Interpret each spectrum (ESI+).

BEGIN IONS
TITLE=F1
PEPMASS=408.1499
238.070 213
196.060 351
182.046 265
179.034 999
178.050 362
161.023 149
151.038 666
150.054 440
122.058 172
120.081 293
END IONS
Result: Likely formula C16H25NO11 ([M+H]+, ion C16H26NO11+). Retention time: 76 s.
Assigned peaks: m/z 150.054 C8H8NO2+; m/z 151.038 C8H7O3+; m/z 161.023 C9H5O3+; m/z 178.050 C9H8NO3+; m/z 179.034 C9H7O4+; m/z 196.060 C9H10NO4+
Chance of each structure for C16H25NO11 [M+H]+: COC1(C(=O)O)CC(O)C(NC(C)=O)C(C(OC(C)=O)C(O)COC(C)=O)O1 (in silico) 7%; COC1(C(=O)O)CC(OC(C)=O)C(NC(C)=O)C(C(O)C(O)COC(C)=O)O1 3%; something else 90%

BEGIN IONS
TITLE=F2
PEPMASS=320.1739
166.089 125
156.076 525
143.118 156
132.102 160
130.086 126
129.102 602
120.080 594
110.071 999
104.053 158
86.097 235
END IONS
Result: Low-mass fragments fit 156.076 C6H10N3O2+, 143.118 C7H15N2O+, 132.102 C6H14NO2+, 130.086 C6H12NO2+, 129.102 C6H13N2O+, 110.071 C5H8N3+. Commonly read as 110.071 (histidine immonium), though other structures fit. No formula scored well. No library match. Retention time: 171 s.

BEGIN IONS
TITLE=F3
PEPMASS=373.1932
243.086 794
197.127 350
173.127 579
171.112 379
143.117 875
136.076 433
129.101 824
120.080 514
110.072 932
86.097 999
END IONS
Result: Low-mass fragments fit 171.112 C8H15N2O2+, 136.076 C8H10NO+, 86.097 C5H12N+. Commonly read as 136.076 (tyrosine immonium), 86.097 (leucine or isoleucine immonium), though other structures fit. No formula scored well. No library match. Retention time: 168 s.

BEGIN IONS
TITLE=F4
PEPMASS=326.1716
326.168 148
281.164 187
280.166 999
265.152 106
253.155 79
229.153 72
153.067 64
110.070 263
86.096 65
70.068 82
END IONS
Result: Neutral losses: CH2O2 to 280.166. Low-mass fragments fit 86.096 C5H12N+. No formula scored well. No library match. Retention time: 127 s.

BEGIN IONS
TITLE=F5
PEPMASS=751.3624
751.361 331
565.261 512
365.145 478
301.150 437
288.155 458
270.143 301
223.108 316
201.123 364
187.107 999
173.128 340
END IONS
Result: Low-mass fragments fit 173.128 C8H17N2O2+. No formula scored well. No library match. Retention time: 169 s.

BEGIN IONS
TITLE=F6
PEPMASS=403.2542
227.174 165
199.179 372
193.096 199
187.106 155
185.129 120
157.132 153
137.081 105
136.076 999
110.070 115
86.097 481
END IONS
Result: Low-mass fragments fit 136.076 C8H10NO+, 110.070 C5H8N3+, 86.097 C5H12N+. Commonly read as 136.076 (tyrosine immonium), 86.097 (leucine or isoleucine immonium), though other structures fit. No formula scored well. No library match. Retention time: 123 s.

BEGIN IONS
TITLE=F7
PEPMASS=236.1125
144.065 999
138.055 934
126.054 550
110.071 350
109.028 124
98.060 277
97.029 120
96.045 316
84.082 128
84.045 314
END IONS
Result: [M+H]+ of C9H17NO6; best candidate, uncertain: Methyl 2-acetamido-2-deoxy-glucopyranoside, COC1OC(CO)C(O)C(O)C1NC(C)=O. Class: Organooxygen compounds. Retention time: 20 s.
Assigned peaks: m/z 96.045 C5H6NO+; m/z 97.029 C5H5O2+; m/z 98.060 C5H8NO+; m/z 109.028 C6H5O2+; m/z 126.054 C6H8NO2+; m/z 138.055 C7H8NO2+ (loss of C2H10O4); m/z 144.065 C6H10NO3+ (loss of C3H8O3)
Chance of each structure for C9H17NO6 [M+H]+: Methyl 2-acetamido-2-deoxy-glucopyranoside, COC1OC(CO)C(O)C(O)C1NC(C)=O 52%; COC1C(O)C(CO)OC(O)C1NC(C)=O 12%; something else 36%

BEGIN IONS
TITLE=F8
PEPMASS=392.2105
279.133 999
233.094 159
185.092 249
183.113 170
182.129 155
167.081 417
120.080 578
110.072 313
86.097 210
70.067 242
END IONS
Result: Low-mass fragments fit 167.081 C8H11N2O2+. No formula scored well. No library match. Retention time: 164 s.

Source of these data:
Organism or sample type: Mus musculus
Acquired on: impact
Study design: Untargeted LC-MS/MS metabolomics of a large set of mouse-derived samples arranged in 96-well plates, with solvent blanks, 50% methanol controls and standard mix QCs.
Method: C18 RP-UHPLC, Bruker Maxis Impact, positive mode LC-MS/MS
